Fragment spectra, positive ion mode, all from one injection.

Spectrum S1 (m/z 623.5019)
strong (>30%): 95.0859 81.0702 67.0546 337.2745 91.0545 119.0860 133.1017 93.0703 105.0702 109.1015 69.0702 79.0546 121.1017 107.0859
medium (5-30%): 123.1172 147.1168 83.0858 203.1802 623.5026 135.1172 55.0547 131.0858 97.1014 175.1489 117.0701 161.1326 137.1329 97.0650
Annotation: Ion formula probably C41H67O4+. tR 1163 s. Collision energy 27.5.
Peak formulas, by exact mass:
- 55.0547 = C4H7+
- 67.0546 = C5H7+
- 69.0702 = C5H9+
- 79.0546 = C6H7+
- 81.0702 = C6H9+
- 83.0858 = C6H11+
- 91.0545 = C7H7+
- 93.0703 = C7H9+
- 95.0859 = C7H11+
- 97.0650 = C6H9O+
- 97.1014 = C7H13+
- 105.0702 = C8H9+
- 107.0859 = C8H11+
- 109.1015 = C8H13+
- 117.0701 = C9H9+
- 119.0860 = C9H11+
- 121.1017 = C9H13+
- 123.1172 = C9H15+
- 131.0858 = C10H11+
- 133.1017 = C10H13+
- 135.1172 = C10H15+
- 137.1329 = C10H17+
- 147.1168 = C11H15+
- 161.1326 = C12H17+
- 175.1489 = C13H19+
- 203.1802 = C15H23+
- 337.2745 = C21H37O3+
- 623.5026 = C41H67O4+ precursor

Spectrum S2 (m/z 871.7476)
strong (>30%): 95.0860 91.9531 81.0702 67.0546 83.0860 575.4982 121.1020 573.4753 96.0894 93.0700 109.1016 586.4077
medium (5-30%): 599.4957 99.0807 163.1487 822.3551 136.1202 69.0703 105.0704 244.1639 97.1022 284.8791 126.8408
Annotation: Ion formula probably C54H99N2O6+. This ion alone may not settle the call. tR 1163 s. Collision energy 27.5.
Peak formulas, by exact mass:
- 67.0546 = C5H7+
- 69.0703 = C5H9+
- 81.0702 = C6H9+
- 83.0860 = C6H11+
- 93.0700 = C7H9+
- 95.0860 = C7H11+
- 97.1022 = C7H13+
- 99.0807 = C6H11O+
- 105.0704 = C8H9+
- 109.1016 = C8H13+
- 121.1020 = C9H13+
- 163.1487 = C12H19+
- 575.4982 = C32H67N2O6+

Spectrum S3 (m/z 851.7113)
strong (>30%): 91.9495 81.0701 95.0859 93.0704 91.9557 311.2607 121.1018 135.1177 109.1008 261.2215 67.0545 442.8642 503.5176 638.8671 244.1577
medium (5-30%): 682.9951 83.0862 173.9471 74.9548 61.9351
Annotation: Ion formula probably C55H95O6+. tR 1163 s. Collision energy 27.5.
Peak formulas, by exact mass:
- 67.0545 = C5H7+
- 81.0701 = C6H9+
- 83.0862 = C6H11+
- 93.0704 = C7H9+
- 95.0859 = C7H11+
- 109.1008 = C8H13+
- 121.1018 = C9H13+
- 135.1177 = C10H15+
- 261.2215 = C18H29O+
- 311.2607 = C19H35O3+
- 503.5176 = C35H67O+

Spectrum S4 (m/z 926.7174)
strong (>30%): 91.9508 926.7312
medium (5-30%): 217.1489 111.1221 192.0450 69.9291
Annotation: Ion formula probably C51H102NNaO9P+. This ion alone may not settle the call. Some main peaks are unassigned, so the spectrum may be mixed. tR 1163 s. Collision energy 27.5.

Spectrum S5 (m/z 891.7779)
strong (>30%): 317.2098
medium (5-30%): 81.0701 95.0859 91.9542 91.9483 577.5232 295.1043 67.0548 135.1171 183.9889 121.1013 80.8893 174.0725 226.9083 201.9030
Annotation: Ion formula probably C55H104NO7+. The spectrum may be mixed. tR 1163 s. Collision energy 27.5.

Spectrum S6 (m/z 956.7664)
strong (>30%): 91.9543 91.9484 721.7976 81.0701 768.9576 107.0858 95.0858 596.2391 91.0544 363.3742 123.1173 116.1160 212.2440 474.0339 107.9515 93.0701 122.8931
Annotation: Ion formula probably C62H102NO6+. This scan alone may not settle the call. Some main peaks are unassigned, so the spectrum may be mixed. tR 1164 s. Collision energy 27.5.

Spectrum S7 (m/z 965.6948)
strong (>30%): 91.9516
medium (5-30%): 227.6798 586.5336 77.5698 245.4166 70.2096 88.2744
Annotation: Ion formula C61H98KO6+; adduct and structure open. This ion alone may not settle the call. Some main peaks are unassigned, so the spectrum may be mixed. tR 1165 s. Collision energy 27.5.

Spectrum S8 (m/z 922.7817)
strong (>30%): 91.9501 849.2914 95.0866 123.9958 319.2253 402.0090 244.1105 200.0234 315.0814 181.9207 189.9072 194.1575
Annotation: Ion formula probably C59H104NO6+. This scan alone may not settle the call. Some main peaks are unassigned, so the spectrum may be mixed. tR 1166 s. Collision energy 27.5.

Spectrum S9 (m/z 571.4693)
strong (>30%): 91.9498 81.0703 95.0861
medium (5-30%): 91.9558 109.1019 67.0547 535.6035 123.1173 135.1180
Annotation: Ion formula C35H64NaO4+; adduct and structure open. This ion alone may not settle the call. Some main peaks are unassigned, so the spectrum may be mixed. tR 1166 s. Collision energy 27.5.

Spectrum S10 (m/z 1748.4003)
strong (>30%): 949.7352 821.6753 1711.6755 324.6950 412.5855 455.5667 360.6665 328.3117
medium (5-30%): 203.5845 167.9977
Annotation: Ion formula probably C112H188NaO12+. This ion alone may not settle the call. Some main peaks are unassigned, so the spectrum may be mixed. tR 1166 s. Collision energy 27.5.

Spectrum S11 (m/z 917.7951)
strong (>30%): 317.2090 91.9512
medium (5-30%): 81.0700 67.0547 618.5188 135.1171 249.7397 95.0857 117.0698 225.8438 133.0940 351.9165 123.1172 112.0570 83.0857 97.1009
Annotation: Ion formula probably C57H106NO7+. The selected precursor is its M+1 isotope peak. tR 1166 s. Collision energy 27.5.

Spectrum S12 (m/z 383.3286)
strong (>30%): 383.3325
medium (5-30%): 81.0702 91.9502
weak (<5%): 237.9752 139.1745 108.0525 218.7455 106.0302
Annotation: Ion formula probably C27H43O+. This scan alone may not settle the call. tR 1166 s. Collision energy 27.5.

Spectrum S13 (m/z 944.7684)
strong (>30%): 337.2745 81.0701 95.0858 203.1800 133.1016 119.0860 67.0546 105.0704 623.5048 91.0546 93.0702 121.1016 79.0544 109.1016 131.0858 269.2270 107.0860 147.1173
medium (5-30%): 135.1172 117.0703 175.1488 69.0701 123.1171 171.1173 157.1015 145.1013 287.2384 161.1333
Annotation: Ion C61H102NO6+, likely [M+NH4]+ of C61H98O6; structure open. Likely class: Glycerolipids. This scan alone may not settle the call. tR 1168 s. Collision energy 27.5.
Peak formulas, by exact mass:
- 67.0546 = C5H7+
- 69.0701 = C5H9+
- 79.0544 = C6H7+
- 81.0701 = C6H9+
- 91.0546 = C7H7+
- 93.0702 = C7H9+
- 95.0858 = C7H11+
- 105.0704 = C8H9+
- 107.0860 = C8H11+
- 109.1016 = C8H13+
- 117.0703 = C9H9+
- 119.0860 = C9H11+
- 121.1016 = C9H13+
- 123.1171 = C9H15+
- 131.0858 = C10H11+
- 133.1016 = C10H13+
- 135.1172 = C10H15+
- 145.1013 = C11H13+
- 147.1173 = C11H15+
- 157.1015 = C12H13+
- 161.1333 = C12H17+
- 171.1173 = C13H15+
- 175.1488 = C13H19+
- 203.1800 = C15H23+
- 269.2270 = C20H29+
- 287.2384 = C20H31O+
- 337.2745 = C21H37O3+
- 623.5048 = C41H67O4+

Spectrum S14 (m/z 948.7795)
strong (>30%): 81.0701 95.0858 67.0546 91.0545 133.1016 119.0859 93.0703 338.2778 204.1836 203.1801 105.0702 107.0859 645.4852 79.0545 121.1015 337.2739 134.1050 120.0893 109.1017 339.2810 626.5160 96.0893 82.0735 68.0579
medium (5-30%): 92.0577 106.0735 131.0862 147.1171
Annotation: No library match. No confident formula. By mass alone: 147.1171 C11H15+, 133.1016 C10H13+, 131.0862 C10H11+, 121.1015 C9H13+, 119.0859 C9H11+, 109.1017 C8H13+, 107.0859 C8H11+, 105.0702 C8H9+, 95.0858 C7H11+, 93.0703 C7H9+, 91.0545 C7H7+, 81.0701 C6H9+, 79.0545 C6H7+, 67.0546 C5H7+. Commonly read as 91.0545 (benzyl or tropylium), though other structures fit. tR 1168 s. Collision energy 27.5.

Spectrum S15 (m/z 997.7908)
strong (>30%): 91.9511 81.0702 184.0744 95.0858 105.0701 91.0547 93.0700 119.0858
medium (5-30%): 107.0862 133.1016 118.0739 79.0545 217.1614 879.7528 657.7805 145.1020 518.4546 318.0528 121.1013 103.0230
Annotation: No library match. No confident formula. By mass alone: 145.1020 C11H13+, 133.1016 C10H13+, 119.0858 C9H11+, 107.0862 C8H11+, 105.0701 C8H9+, 95.0858 C7H11+, 93.0700 C7H9+, 91.0547 C7H7+, 81.0702 C6H9+, 79.0545 C6H7+. Commonly read as 91.0547 (benzyl or tropylium), though other structures fit. tR 1168 s. Collision energy 27.5.

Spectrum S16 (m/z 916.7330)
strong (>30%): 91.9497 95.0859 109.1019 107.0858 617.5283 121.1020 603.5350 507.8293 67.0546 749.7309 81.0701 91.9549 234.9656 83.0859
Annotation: Ion formula probably C59H98NO6+. This scan alone may not settle the call. The spectrum may be mixed. tR 1169 s. Collision energy 27.5.
Peak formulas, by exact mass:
- 67.0546 = C5H7+
- 81.0701 = C6H9+
- 83.0859 = C6H11+
- 95.0859 = C7H11+
- 107.0858 = C8H11+
- 109.1019 = C8H13+
- 121.1020 = C9H13+
- 603.5350 = C39H71O4+
- 617.5283 = C43H69O2+

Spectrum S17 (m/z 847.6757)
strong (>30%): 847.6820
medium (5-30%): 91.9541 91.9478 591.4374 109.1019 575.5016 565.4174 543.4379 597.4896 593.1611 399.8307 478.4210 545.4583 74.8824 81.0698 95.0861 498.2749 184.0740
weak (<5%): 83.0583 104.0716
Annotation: Ion formula C53H92NaO6+; adduct and structure open. Likely class: Glycerolipids. This scan alone may not settle the call. tR 1171 s. Collision energy 27.5.
Peak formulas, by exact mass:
- 81.0698 = C6H9+
- 95.0861 = C7H11+
- 109.1019 = C8H13+
- 591.4374 = C37H60NaO4+
- 847.6820 = C53H92NaO6+ precursor

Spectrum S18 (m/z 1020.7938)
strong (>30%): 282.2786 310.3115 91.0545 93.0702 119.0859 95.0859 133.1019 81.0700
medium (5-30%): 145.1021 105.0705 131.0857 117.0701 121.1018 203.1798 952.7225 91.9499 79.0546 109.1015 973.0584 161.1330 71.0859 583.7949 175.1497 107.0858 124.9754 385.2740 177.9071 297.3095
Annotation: Ion formula probably C67H106NO6+. Likely class: Glycerolipids. This scan alone may not settle the call. tR 1171 s. Collision energy 27.5.
Peak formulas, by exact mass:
- 71.0859 = C5H11+
- 79.0546 = C6H7+
- 81.0700 = C6H9+
- 91.0545 = C7H7+
- 93.0702 = C7H9+
- 95.0859 = C7H11+
- 105.0705 = C8H9+
- 107.0858 = C8H11+
- 109.1015 = C8H13+
- 117.0701 = C9H9+
- 119.0859 = C9H11+
- 121.1018 = C9H13+
- 131.0857 = C10H11+
- 133.1019 = C10H13+
- 145.1021 = C11H13+
- 161.1330 = C12H17+
- 175.1497 = C13H19+
- 203.1798 = C15H23+
- 282.2786 = C18H36NO+
- 310.3115 = C20H40NO+
- 385.2740 = C25H37O3+

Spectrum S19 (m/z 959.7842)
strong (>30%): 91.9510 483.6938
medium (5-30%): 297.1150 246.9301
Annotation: Ion formula probably C61H103N2O6+. This ion alone may not settle the call. Some main peaks are unassigned, so the spectrum may be mixed. tR 1171 s. Collision energy 27.5.

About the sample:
Source: Mus musculus
Instrument: Thermo Q Exactive Orbitrap
Medium: high-fat diet
Material: blood plasma
Treatment: dimethyl fumarate
Run details: sample source: Plasma; diet: HFD
Title: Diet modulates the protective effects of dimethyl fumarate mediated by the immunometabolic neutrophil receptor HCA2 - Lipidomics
